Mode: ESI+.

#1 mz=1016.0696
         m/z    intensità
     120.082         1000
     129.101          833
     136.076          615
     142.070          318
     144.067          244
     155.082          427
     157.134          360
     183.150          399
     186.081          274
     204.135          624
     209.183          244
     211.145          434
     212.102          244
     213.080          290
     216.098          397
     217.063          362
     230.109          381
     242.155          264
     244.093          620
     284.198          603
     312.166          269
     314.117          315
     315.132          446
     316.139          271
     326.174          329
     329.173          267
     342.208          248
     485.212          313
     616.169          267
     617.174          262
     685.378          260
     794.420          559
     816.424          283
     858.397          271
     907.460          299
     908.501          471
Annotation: By mass alone: 157.134 C8H17N2O+, 136.076 C8H10NO+. Possible markers: 136.076 (tyrosine immonium). Formula: undetermined. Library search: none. RT = 7.4 min

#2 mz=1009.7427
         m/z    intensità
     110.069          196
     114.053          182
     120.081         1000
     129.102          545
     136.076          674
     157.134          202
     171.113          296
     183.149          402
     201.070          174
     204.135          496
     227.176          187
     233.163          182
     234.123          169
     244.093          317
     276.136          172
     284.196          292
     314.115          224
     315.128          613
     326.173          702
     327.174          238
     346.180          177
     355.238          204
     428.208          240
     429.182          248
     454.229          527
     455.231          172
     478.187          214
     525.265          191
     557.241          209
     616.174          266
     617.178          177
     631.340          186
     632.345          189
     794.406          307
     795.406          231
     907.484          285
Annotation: By mass alone: 157.134 C8H17N2O+, 136.076 C8H10NO+, 120.081 C8H10N+. Possible markers: 136.076 (tyrosine immonium), 120.081 (phenylalanine immonium). Formula: undetermined. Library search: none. RT = 7.5 min

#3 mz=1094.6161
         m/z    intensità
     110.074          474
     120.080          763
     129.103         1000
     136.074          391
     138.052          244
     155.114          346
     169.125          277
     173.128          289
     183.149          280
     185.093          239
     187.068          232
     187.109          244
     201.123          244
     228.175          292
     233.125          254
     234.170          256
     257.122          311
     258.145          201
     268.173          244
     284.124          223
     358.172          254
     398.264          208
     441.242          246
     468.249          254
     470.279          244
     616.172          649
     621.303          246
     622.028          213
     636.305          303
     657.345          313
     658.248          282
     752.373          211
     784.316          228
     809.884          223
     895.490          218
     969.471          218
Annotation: By mass alone: 120.080 C8H10N+. Possible markers: 120.080 (phenylalanine immonium). Formula: undetermined. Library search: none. RT = 7.4 min

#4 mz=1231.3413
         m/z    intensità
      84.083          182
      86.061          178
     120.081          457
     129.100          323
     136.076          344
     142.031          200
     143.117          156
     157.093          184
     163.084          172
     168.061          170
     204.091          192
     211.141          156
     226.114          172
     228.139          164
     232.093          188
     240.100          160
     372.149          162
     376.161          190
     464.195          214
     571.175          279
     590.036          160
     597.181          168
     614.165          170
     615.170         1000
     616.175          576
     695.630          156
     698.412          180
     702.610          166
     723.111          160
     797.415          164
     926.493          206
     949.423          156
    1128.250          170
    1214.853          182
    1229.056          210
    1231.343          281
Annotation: Possibly a dimer of the ion at 616.175. By mass alone: 136.076 C8H10NO+, 120.081 C8H10N+. Possible markers: 136.076 (tyrosine immonium), 120.081 (phenylalanine immonium). Formula: undetermined. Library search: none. RT = 7.7 min

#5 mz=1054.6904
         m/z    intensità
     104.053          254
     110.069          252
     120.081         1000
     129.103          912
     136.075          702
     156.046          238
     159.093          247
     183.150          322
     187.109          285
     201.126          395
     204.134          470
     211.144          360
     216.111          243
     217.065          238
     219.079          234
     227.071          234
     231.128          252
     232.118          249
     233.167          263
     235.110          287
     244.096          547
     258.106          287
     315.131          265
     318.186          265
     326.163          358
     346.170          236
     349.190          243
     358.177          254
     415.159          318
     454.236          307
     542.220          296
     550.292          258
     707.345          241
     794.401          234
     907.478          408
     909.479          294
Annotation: By mass alone: 120.081 C8H10N+. Possible markers: 120.081 (phenylalanine immonium). Formula: undetermined. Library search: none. RT = 7.3 min

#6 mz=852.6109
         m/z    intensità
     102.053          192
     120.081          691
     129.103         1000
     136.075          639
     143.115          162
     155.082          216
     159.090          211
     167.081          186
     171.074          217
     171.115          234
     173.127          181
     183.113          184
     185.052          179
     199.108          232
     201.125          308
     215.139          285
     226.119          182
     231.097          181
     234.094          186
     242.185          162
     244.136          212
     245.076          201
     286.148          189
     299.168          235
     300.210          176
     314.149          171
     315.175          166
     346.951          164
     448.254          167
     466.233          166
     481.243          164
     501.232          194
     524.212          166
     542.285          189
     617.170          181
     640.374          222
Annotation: By mass alone: 120.081 C8H10N+. Possible markers: 120.081 (phenylalanine immonium). Formula: undetermined. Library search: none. RT = 7.7 min

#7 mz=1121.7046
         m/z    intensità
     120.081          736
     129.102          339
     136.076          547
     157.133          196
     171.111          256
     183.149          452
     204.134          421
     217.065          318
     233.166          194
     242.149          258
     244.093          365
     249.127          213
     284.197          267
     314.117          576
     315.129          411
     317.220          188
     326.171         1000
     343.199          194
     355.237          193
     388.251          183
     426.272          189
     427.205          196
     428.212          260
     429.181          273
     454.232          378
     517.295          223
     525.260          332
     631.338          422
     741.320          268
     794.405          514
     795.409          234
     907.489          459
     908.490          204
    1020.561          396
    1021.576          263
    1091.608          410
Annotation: By mass alone: 136.076 C8H10NO+, 120.081 C8H10N+. Possible markers: 136.076 (tyrosine immonium), 120.081 (phenylalanine immonium). Formula: undetermined. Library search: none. RT = 7.4 min

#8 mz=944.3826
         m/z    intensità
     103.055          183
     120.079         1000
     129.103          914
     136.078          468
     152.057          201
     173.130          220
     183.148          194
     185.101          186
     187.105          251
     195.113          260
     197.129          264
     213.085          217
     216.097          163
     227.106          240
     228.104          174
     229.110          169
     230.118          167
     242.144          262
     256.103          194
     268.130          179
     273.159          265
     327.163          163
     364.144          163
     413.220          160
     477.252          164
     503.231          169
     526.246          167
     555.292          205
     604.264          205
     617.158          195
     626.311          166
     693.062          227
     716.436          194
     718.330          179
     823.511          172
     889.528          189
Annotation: By mass alone: 103.055 C8H7+. Formula: undetermined. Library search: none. RT = 7.7 min

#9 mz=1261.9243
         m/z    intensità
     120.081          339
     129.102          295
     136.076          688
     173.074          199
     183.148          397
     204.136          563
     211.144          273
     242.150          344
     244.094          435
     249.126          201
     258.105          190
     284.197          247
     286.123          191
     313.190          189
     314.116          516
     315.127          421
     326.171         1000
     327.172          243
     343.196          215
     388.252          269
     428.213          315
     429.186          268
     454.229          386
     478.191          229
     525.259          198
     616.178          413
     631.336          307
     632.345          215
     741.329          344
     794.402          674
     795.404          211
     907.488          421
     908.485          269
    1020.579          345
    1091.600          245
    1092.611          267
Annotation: By mass alone: 120.081 C8H10N+. Possible markers: 120.081 (phenylalanine immonium). Formula: undetermined. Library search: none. RT = 7.5 min

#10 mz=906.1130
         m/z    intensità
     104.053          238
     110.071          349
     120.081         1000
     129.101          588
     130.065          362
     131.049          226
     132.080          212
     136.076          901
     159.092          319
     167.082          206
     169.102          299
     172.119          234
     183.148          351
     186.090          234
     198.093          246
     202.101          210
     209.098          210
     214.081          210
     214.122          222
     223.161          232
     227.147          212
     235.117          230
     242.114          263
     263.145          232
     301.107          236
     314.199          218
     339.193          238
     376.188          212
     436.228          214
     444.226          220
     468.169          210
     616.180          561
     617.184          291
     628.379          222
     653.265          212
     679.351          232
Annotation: By mass alone: 130.065 C9H8N+, 120.081 C8H10N+. Possible markers: 130.065 (indole methylene), 120.081 (phenylalanine immonium). Formula: undetermined. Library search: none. RT = 7.6 min

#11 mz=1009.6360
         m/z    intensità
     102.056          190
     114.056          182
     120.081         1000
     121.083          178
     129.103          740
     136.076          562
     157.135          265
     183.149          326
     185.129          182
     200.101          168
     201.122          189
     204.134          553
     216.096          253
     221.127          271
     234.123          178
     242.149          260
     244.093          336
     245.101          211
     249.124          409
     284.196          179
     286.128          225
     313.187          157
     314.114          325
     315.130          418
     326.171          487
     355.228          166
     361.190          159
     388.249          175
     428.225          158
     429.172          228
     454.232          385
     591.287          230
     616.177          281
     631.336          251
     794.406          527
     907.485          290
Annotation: By mass alone: 120.081 C8H10N+, 114.056 C5H8NO2+. Possible markers: 120.081 (phenylalanine immonium). Formula: undetermined. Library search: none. RT = 7.6 min

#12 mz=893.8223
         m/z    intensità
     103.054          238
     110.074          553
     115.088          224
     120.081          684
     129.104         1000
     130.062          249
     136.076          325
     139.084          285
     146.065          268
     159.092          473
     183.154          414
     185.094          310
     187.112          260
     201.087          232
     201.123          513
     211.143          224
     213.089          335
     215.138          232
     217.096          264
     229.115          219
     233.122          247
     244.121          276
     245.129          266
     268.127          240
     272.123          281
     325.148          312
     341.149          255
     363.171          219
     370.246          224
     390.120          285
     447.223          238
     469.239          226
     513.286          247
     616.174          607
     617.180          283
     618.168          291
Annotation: By mass alone: 120.081 C8H10N+, 103.054 C8H7+. Possible markers: 120.081 (phenylalanine immonium). Formula: undetermined. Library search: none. RT = 7.6 min

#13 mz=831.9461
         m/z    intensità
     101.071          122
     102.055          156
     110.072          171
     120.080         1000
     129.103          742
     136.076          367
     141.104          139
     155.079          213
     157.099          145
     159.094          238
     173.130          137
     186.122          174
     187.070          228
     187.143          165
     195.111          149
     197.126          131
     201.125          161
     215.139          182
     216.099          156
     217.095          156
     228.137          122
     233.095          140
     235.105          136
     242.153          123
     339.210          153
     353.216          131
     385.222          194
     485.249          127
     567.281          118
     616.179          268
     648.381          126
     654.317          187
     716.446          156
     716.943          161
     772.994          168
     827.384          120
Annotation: By mass alone: 136.076 C8H10NO+, 120.080 C8H10N+, 102.055 C4H8NO2+, 101.071 C4H9N2O+. Possible markers: 136.076 (tyrosine immonium), 120.080 (phenylalanine immonium). Formula: undetermined. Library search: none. RT = 7.5 min

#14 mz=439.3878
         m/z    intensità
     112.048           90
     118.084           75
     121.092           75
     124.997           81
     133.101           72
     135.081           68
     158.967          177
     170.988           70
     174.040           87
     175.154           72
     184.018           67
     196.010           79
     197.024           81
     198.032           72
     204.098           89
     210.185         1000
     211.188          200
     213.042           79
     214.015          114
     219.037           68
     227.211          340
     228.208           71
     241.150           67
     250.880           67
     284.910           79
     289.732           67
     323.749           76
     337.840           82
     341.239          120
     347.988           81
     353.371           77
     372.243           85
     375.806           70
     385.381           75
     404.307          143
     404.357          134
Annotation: By mass alone: 135.081 C9H11O+, 133.101 C10H13+. Candidate ion formulas, none certain: C26H51N2O3+, score 0.24. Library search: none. RT = 7.8 min

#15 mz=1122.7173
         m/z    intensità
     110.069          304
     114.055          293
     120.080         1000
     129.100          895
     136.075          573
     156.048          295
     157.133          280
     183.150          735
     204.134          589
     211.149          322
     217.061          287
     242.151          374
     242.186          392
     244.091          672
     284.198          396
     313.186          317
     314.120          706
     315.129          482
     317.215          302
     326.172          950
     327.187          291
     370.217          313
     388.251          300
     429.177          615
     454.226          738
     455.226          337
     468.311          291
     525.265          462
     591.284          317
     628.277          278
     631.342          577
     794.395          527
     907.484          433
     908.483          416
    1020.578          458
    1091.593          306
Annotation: By mass alone: 120.080 C8H10N+, 114.055 C5H8NO2+. Possible markers: 120.080 (phenylalanine immonium). Formula: undetermined. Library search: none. RT = 7.7 min

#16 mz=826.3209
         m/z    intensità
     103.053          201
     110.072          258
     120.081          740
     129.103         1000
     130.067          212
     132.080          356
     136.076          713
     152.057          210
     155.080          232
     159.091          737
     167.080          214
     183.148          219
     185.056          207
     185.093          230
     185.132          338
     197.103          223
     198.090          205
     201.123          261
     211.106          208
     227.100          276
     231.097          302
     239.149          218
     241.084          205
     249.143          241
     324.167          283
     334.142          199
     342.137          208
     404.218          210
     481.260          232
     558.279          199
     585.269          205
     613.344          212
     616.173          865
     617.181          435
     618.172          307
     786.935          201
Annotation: By mass alone: 132.080 C9H10N+, 120.081 C8H10N+. Possible markers: 120.081 (phenylalanine immonium). Formula: undetermined. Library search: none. RT = 7.6 min

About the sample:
Sample origin: Homo sapiens
Acquired on: maXis
Study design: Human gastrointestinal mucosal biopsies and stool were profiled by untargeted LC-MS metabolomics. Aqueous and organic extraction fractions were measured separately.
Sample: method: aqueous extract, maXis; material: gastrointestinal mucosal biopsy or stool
Project: Human dataset
Repository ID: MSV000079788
